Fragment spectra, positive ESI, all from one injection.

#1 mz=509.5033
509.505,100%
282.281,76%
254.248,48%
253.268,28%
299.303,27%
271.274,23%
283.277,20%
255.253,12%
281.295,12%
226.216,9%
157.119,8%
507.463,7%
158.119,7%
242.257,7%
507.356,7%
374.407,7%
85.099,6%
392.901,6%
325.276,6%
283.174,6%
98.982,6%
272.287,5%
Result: Ion formula probably C32H65N2O2+. This scan alone may not settle the call. RT = 9.8 min

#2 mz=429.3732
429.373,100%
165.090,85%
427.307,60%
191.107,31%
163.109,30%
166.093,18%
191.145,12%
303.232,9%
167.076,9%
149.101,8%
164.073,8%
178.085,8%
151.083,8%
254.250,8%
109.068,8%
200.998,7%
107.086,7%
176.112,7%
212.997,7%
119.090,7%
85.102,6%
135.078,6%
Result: Ion formula C29H49O2+; adduct and structure open. RT = 9.8 min

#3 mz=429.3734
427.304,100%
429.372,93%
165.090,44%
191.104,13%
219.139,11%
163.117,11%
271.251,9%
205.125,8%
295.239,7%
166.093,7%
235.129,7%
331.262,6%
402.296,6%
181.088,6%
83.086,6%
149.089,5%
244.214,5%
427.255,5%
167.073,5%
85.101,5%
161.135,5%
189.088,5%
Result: Ion formula C29H49O2+; adduct and structure open. This scan alone may not settle the call. RT = 9.8 min

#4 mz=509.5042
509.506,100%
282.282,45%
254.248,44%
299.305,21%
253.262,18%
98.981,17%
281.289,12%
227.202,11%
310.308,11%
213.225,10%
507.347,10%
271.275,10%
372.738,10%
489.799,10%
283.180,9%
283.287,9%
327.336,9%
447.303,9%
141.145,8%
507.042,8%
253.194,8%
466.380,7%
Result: Ion formula probably C32H65N2O2+. This scan alone may not settle the call. RT = 9.8 min

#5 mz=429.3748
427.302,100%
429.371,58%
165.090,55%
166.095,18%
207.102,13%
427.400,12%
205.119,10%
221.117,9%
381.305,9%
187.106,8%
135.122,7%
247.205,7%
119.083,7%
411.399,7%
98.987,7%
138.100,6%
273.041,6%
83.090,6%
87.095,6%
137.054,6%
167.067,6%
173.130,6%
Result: Ion formula C29H49O2+; adduct and structure open. This scan alone may not settle the call. RT = 9.8 min

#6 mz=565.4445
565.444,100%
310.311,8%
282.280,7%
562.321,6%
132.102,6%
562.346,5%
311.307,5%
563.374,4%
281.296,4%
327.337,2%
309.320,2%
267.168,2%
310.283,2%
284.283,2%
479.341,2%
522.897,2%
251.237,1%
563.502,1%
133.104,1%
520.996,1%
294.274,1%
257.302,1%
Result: Ion formula probably C32H62NaO6+. Another ion of the same compound would help confirm this. RT = 9.8 min

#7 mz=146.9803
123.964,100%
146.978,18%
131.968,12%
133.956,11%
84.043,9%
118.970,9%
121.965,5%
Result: Reads as inorganic or metal-containing ion. RT = 9.9 min

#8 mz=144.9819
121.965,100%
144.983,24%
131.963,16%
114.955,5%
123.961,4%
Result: Reads as inorganic or metal-containing ion. RT = 9.9 min

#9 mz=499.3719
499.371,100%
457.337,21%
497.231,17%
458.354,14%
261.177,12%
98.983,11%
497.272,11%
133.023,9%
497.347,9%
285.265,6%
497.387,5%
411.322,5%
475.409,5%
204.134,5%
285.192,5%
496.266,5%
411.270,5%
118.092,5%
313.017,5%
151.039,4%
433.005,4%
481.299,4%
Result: No confident formula. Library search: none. RT = 10.0 min

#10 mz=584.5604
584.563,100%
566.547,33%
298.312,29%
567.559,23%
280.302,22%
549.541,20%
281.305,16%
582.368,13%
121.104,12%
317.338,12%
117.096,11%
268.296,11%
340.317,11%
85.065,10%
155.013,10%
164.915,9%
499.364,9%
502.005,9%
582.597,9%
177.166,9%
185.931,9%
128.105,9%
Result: Ion formula C36H74NO4+; adduct and structure open. RT = 10.0 min

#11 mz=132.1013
86.095,100% = C5H12N+ (loss of CH2O2)
132.101,47% = C6H14NO2+ precursor
121.964,16%
111.019,8%
97.007,6%
106.017,6%
103.953,4%
Result: Ion C6H14NO2+, likely [M+H]+ of C6H13NO2; structure open. Likely class: Carboxylic acids and derivatives. This scan alone may not settle the call. RT = 10.0 min.
Structure candidates for C6H13NO2 [M+H]+, most likely first: 0.45 Leucine, CC(C)CC(N)C(=O)O; 0.07 Isoleucine, CCC(C)C(N)C(=O)O; 0.48 other

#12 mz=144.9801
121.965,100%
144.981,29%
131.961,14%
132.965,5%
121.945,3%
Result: Reads as inorganic or metal-containing ion. RT = 10.1 min

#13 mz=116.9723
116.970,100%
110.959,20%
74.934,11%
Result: Reads as inorganic or metal-containing ion. This scan alone may not settle the call. RT = 10.1 min

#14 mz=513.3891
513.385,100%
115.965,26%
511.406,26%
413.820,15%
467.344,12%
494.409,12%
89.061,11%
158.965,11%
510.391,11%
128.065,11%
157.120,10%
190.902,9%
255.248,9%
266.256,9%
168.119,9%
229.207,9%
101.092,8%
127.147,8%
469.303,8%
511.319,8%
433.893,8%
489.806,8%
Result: Low-mass fragments fit 89.061 C4H9O2+. No confident formula. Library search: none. RT = 10.2 min

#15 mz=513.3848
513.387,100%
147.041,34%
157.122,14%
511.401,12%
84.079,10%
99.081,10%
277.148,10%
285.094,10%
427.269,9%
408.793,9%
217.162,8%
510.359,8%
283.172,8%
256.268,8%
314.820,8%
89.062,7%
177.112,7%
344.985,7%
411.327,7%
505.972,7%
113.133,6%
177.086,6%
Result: Low-mass fragments fit 157.122 C9H17O2+, 113.133 C8H17+, 99.081 C6H11O+. No confident formula. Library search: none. RT = 10.3 min

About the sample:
Organism or sample type: Homo sapiens
Mass spectrometer: maXis
Study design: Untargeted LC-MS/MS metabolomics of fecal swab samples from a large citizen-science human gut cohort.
Material: feces
Extract: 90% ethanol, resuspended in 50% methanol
Data set: AmericanGut3K dataset
